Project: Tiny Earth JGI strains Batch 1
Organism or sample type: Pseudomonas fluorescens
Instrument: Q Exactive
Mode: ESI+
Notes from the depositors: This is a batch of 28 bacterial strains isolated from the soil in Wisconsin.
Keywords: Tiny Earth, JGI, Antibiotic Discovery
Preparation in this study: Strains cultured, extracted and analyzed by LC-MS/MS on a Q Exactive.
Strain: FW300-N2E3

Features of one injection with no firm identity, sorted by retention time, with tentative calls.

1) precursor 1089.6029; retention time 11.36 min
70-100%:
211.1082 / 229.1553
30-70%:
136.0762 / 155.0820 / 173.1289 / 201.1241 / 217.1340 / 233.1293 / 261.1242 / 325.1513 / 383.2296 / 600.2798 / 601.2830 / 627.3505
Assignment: Ion C55H81N10O13+, likely [M+H]+ of C55H80N10O13; structure open.
Peaks:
136.0762: C8H10NO+
155.0820: C7H11N2O2+
173.1289: C8H17N2O2+
201.1241: C9H17N2O3+
211.1082: C10H15N2O3+
217.1340: C13H17N2O+
229.1553: C11H21N2O3+
233.1293: C13H17N2O2+
261.1242: C14H17N2O3+

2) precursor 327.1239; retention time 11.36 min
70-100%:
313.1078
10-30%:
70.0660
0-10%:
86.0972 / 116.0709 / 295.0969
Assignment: By mass alone: 116.0709 C5H10NO2+, 86.0972 C5H12N+.

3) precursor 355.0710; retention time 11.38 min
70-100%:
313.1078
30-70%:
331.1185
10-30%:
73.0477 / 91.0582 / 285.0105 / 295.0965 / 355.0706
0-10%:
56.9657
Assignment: Reads as siloxane background ion. A better scan would help confirm this.

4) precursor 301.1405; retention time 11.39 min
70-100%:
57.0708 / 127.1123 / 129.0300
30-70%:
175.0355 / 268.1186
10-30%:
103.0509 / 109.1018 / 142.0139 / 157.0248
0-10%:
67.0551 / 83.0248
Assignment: Ion formula probably C13H21N2O6+.
Peaks:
57.0708: C4H9+
67.0551: C5H7+
83.0248: C3H3N2O+
103.0509: C3H7N2O2+ (C10H14O4 lost)
109.1018: C8H13+ (C5H8N2O6 lost)
127.1123: C8H15O+ (C5H6N2O5 lost)
129.0300: C4H5N2O3+ (C9H16O3 lost)
142.0139: C5H4NO4+ (C8H17NO2 lost)
157.0248: C5H5N2O4+ (C8H16O2 lost)
175.0355: C5H7N2O5+ (C8H14O lost)

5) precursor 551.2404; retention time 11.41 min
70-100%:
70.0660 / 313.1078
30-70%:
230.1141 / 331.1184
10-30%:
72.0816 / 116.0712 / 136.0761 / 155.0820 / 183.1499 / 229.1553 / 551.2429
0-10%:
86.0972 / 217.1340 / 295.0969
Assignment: By mass alone: 155.0820 C7H11N2O2+, 136.0761 C8H10NO+, 116.0712 C5H10NO2+, 86.0972 C5H12N+.

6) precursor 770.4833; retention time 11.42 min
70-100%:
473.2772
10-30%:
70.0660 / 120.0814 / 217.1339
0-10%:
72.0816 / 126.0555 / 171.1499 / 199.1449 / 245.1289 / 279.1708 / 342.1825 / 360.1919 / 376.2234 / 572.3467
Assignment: Ion C40H64N7O8+, likely [M+H]+ of C40H63N7O8; structure open.
Chance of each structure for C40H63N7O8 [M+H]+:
CC(C)CC(NC(=O)C(Cc1ccccc1)NC(=O)C1CCCN1C(=O)C1CCCN1C(=O)C(NC(=O)C(NC(=O)C(N)C(C)C)C(C)C)C(C)C)C(=O)O (in silico) 14%
something else 86%
Peaks:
70.0660: C4H8N+
72.0816: C4H10N+
120.0814: C8H10N+
126.0555: C6H8NO2+
171.1499: C9H19N2O+
199.1449: C10H19N2O2+
217.1339: C13H17N2O+
245.1289: C14H17N2O2+
279.1708: C15H23N2O3+
342.1825: C19H24N3O3+
473.2772: C25H37N4O5+
572.3467: C30H46N5O6+ (C10H18N2O2 lost)

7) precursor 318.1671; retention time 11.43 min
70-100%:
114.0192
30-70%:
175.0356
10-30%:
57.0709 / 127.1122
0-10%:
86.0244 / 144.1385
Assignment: Ion formula probably C13H24N3O6+. Another ion of the same compound would help confirm this.
Peaks:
57.0709: C4H9+
86.0244: C3H4NO2+
114.0192: C4H4NO3+
127.1122: C8H15O+ (C5H9N3O5 lost)
144.1385: C8H18NO+ (C5H6N2O5 lost)
175.0356: C5H7N2O5+ (C8H17NO lost)

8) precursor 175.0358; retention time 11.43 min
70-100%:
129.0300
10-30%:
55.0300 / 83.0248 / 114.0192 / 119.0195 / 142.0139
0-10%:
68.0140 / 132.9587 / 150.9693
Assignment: Neutral losses: CH2O2 to 129.0300. Ranked ion formulas (unconfirmed): C5H7N2O5+ 0.71. The first would be C5H6N2O5 as [M+H]+. If C5H7N2O5+: peaks explained: 129.0300 C4H5N2O3+, 114.0192 C4H4NO3+, 83.0248 C3H3N2O+, 68.0140 C3H2NO+, 55.0300 C2H3N2+.

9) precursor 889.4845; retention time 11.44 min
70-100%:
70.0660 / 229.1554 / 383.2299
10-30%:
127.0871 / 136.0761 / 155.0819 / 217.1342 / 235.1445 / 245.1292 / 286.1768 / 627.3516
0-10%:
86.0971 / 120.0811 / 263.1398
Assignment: Tentatively CCC(C)C(NC(=O)C1CCCN1C(=O)CNC(=O)C1CCCN1C(=O)C(Cc1ccccc1)NC(=O)C1CCCN1C(=O)C(Cc1ccc(O)cc1)NC(=O)C(N)C(C)C)C(=O)O or a related isomer (C46H64N8O10, [M+H]+). Likely class: Carboxylic acids and derivatives.
Chance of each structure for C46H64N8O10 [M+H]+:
CCC(C)C(NC(=O)C1CCCN1C(=O)CNC(=O)C1CCCN1C(=O)C(Cc1ccccc1)NC(=O)C1CCCN1C(=O)C(Cc1ccc(O)cc1)NC(=O)C(N)C(C)C)C(=O)O 23%
CCC(C)C(NC(=O)C1CCCN1C(=O)CNC(=O)C1CCCN1C(=O)C(Cc1ccccc1)NC(=O)C1CCCN1C(=O)C(NC(=O)C(N)Cc1ccc(O)cc1)C(C)C)C(=O)O (in silico) 3%
something else 74%
Peaks:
70.0660: C4H8N+
86.0971: C5H12N+
120.0811: C8H10N+
127.0871: C6H11N2O+
136.0761: C8H10NO+
155.0819: C7H11N2O2+
217.1342: C13H17N2O+
229.1554: C11H21N2O3+
235.1445: C13H19N2O2+
245.1292: C14H17N2O2+
263.1398: C14H19N2O3+
286.1768: C13H24N3O4+
627.3516: C32H47N6O7+

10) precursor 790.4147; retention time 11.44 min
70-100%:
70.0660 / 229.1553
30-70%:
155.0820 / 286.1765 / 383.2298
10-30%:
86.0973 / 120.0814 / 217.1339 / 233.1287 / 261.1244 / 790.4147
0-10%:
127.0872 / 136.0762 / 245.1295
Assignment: Tentatively CCC(C)C(NC(=O)C1CCCN1C(=O)CNC(=O)C1CCCN1C(=O)C(Cc1ccccc1)NC(=O)C1CCCN1C(=O)C(N)Cc1ccc(O)cc1)C(=O)O or a related isomer (C41H55N7O9, [M+H]+).
Chance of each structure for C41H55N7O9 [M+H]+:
CCC(C)C(NC(=O)C1CCCN1C(=O)CNC(=O)C1CCCN1C(=O)C(Cc1ccccc1)NC(=O)C1CCCN1C(=O)C(N)Cc1ccc(O)cc1)C(=O)O 68%
CC(C)CC(NC(=O)C1CCCN1C(=O)CNC(=O)C1CCCN1C(=O)C(Cc1ccccc1)NC(=O)C1CCCN1C(=O)C(N)Cc1ccc(O)cc1)C(=O)O (in silico) 3%
something else 29%
Peaks:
70.0660: C4H8N+
86.0973: C5H12N+
120.0814: C8H10N+
127.0872: C6H11N2O+
136.0762: C8H10NO+
155.0820: C7H11N2O2+
217.1339: C13H17N2O+
229.1553: C11H21N2O3+
233.1287: C13H17N2O2+
245.1295: C14H17N2O2+
261.1244: C14H17N2O3+
286.1765: C13H24N3O4+
790.4147: C41H56N7O9+ precursor

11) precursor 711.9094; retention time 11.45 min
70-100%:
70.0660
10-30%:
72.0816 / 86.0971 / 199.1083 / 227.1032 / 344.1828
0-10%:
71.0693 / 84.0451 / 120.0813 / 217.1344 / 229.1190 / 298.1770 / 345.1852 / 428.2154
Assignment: By mass alone: 120.0813 C8H10N+, 86.0971 C5H12N+, 84.0451 C4H6NO+.

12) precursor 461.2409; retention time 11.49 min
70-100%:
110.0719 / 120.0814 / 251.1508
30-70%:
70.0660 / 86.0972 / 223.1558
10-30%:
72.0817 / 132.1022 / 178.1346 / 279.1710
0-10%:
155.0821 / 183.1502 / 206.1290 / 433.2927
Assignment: Ion C23H33N4O6+, likely [M+H]+ of C23H32N4O6; structure open.
Chance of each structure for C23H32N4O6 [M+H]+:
CC(C)CC(NC(=O)C(Cc1ccccc1)NC(=O)C(C)NC(=O)C1CCC(=O)N1)C(=O)O (in silico) 10%
CCC(C)C(NC(=O)C(Cc1ccccc1)NC(=O)C(C)NC(=O)C1CCC(=O)N1)C(=O)O (in silico) 5%
something else 85%
Peaks:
70.0660: C4H8N+
72.0817: C4H10N+
86.0972: C5H12N+
110.0719: C5H8N3+
120.0814: C8H10N+
132.1022: C6H14NO2+
155.0821: C7H11N2O2+
178.1346: C10H16N3+
183.1502: C10H19N2O+
206.1290: C11H16N3O+
279.1710: C15H23N2O3+ (C8H10N2O3 lost)

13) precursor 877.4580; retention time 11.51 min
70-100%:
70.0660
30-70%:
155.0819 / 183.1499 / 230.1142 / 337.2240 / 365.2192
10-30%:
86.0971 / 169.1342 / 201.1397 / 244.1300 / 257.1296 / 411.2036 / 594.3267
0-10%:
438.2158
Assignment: Ion C43H61N10O10+, likely [M+H]+ of C43H60N10O10; structure open.
Peaks:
70.0660: C4H8N+
86.0971: C5H12N+
155.0819: C7H11N2O2+
169.1342: C9H17N2O+
183.1499: C10H19N2O+
201.1397: C13H17N2+
230.1142: C9H16N3O4+
244.1300: C10H18N3O4+
257.1296: C15H17N2O2+
594.3267: C27H44N7O8+

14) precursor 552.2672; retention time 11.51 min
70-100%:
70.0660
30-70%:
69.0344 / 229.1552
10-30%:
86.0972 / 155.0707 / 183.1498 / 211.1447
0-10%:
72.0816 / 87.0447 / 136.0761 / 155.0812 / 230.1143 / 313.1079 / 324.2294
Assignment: By mass alone: 155.0707 C8H11O3+, 136.0761 C8H10NO+, 87.0447 C4H7O2+, 86.0972 C5H12N+.

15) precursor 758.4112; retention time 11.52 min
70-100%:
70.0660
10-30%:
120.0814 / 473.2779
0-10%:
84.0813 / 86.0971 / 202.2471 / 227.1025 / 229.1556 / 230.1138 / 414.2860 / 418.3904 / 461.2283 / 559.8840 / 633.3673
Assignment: By mass alone: 120.0814 C8H10N+, 86.0971 C5H12N+, 84.0813 C5H10N+.

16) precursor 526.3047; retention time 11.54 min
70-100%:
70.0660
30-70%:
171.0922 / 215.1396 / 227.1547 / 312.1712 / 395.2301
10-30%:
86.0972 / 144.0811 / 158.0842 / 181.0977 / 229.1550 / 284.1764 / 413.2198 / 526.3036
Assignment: By mass alone: 171.0922 C11H11N2+, 144.0811 C10H10N+, 86.0972 C5H12N+.

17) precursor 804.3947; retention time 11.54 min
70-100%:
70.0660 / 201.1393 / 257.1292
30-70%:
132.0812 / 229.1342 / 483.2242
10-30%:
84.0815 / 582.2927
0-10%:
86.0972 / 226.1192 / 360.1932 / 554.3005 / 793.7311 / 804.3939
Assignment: Ion formula probably C41H54N7O10+.
Peaks:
70.0660: C4H8N+
84.0815: C5H10N+
86.0972: C5H12N+
132.0812: C9H10N+
201.1393: C13H17N2+
226.1192: C10H16N3O3+
229.1342: C14H17N2O+
257.1292: C15H17N2O2+
360.1932: C19H26N3O4+
483.2242: C24H35O10+
554.3005: C29H40N5O6+
582.2927: C30H40N5O7+
804.3939: C41H54N7O10+ precursor

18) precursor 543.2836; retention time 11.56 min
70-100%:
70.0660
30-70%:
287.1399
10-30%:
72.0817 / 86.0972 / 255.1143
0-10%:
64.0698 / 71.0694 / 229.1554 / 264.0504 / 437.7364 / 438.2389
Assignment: Ion formula probably C28H39N4O7+.
Peaks:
70.0660: C4H8N+
72.0817: C4H10N+
86.0972: C5H12N+
229.1554: C11H21N2O3+
255.1143: C15H15N2O2+
264.0504: C12H10NO6+
287.1399: C16H19N2O3+

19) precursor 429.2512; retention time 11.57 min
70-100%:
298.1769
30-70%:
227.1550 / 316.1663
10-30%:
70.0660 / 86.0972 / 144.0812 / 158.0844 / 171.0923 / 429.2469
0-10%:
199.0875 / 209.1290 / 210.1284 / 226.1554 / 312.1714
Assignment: Ion formula probably C23H33N4O4+.
Peaks:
70.0660: C4H8N+
86.0972: C5H12N+
144.0812: C10H10N+
158.0844: C10H10N2+•
171.0923: C11H11N2+
199.0875: C12H11N2O+
209.1290: C11H17N2O2+
210.1284: C15H16N+
226.1554: C11H20N3O2+
227.1550: C15H19N2+
298.1769: C14H24N3O4+ (C9H9N lost)
312.1714: C18H22N3O2+ (C5H11NO2 lost)
316.1663: C17H22N3O3+ (C6H11NO lost)
429.2469: C23H33N4O4+ precursor

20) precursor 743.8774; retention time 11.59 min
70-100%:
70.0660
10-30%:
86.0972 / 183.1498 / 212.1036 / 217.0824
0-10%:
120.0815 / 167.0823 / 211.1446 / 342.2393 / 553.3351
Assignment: By mass alone: 167.0823 C8H11N2O2+, 120.0815 C8H10N+, 86.0972 C5H12N+.

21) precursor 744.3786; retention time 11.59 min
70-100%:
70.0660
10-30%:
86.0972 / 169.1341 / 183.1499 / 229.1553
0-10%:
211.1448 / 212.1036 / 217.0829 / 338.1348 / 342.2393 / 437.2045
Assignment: By mass alone: 169.1341 C9H17N2O+, 86.0972 C5H12N+.

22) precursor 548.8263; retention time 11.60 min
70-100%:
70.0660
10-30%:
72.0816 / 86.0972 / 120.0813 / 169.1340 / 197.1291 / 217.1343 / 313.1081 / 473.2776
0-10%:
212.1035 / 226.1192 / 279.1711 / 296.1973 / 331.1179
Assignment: By mass alone: 169.1340 C9H17N2O+, 120.0813 C8H10N+, 86.0972 C5H12N+.

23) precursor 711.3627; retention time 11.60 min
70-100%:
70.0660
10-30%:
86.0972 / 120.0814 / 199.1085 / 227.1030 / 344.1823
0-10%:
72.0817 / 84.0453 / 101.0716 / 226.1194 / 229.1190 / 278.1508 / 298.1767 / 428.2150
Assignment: By mass alone: 120.0814 C8H10N+, 101.0716 C4H9N2O+, 86.0972 C5H12N+.

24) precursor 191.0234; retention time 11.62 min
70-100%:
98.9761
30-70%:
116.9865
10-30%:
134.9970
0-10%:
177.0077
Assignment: Reads as calcium adduct ion (CaC5H11O5+).

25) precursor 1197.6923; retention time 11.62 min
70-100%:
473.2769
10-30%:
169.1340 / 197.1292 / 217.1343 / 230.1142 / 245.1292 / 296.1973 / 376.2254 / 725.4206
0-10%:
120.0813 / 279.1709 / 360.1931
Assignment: Ion formula probably C58H93N12O15+.
Peaks:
120.0813: C8H10N+
169.1340: C9H17N2O+
197.1292: C10H17N2O2+
217.1343: C13H17N2O+
230.1142: C9H16N3O4+
245.1292: C14H17N2O2+
279.1709: C15H23N2O3+
296.1973: C15H26N3O3+
360.1931: C19H26N3O4+

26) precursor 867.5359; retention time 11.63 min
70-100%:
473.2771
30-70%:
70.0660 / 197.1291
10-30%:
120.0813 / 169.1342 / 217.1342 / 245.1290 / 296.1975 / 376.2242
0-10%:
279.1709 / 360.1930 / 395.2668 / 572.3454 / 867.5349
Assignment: Ion formula probably C45H71N8O9+.
Peaks:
70.0660: C4H8N+
120.0813: C8H10N+
169.1342: C9H17N2O+
197.1291: C10H17N2O2+
217.1342: C13H17N2O+
245.1290: C14H17N2O2+
279.1709: C15H23N2O3+
296.1975: C15H26N3O3+
360.1930: C19H26N3O4+
376.2242: C20H30N3O4+
395.2668: C20H35N4O4+
572.3454: C30H46N5O6+
867.5349: C45H71N8O9+ precursor

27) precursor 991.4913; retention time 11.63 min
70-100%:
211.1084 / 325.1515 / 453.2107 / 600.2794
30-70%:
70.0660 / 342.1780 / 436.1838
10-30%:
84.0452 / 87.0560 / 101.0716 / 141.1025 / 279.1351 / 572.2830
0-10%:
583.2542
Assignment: Ion formula probably C48H67N10O13+.
Peaks:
70.0660: C4H8N+
84.0452: C4H6NO+
87.0560: C3H7N2O+
101.0716: C4H9N2O+
141.1025: C7H13N2O+
211.1084: C10H15N2O3+
279.1351: C14H19N2O4+

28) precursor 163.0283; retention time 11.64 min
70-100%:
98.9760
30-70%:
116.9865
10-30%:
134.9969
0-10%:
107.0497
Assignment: Reads as inorganic or metal-containing ion.

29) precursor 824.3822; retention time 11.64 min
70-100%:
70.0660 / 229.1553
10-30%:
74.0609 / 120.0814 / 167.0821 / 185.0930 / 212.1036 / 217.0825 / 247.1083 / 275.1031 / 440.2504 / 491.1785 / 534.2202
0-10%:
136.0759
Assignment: By mass alone: 167.0821 C8H11N2O2+, 136.0759 C8H10NO+, 120.0814 C8H10N+.
